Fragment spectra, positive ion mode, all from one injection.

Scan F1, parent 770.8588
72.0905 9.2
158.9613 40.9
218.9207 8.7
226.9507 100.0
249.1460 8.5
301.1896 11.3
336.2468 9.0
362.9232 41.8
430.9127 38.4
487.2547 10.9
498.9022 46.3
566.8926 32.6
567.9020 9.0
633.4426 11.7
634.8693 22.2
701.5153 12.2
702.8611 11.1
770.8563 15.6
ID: Reads as salt cluster ion (C11H7O18F6Na10+). This scan alone may not settle the call. Observed at 699 s.

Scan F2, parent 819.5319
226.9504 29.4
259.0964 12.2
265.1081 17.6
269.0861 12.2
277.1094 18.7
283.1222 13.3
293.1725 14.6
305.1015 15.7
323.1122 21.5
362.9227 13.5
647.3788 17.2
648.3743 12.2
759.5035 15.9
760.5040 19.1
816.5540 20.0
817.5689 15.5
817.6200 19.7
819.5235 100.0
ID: Ion formula probably C44H76NaO12+. This scan alone may not settle the call. Observed at 699 s.
Peak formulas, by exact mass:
- 819.5235 C44H76NaO12+ precursor
- 647.3788 C34H56NaO10+
- 277.1094 C15H17O5+
- 269.0861 C9H17O9+
- 265.1081 C14H17O5+

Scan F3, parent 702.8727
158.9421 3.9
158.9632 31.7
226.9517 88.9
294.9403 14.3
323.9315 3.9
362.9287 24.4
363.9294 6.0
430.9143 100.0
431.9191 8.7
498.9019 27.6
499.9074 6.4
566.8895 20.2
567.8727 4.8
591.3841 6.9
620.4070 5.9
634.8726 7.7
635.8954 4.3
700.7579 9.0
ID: Reads as salt cluster ion (C10H6O16F6Na9+). Observed at 712 s.

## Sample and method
Source: Cyanobacteria
MS platform: maXis
Preparation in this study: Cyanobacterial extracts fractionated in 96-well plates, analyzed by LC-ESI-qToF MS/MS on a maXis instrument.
Method: LC-ESI-qToF MS/MS, maXis
Data set: Cyanobacteria
Accession: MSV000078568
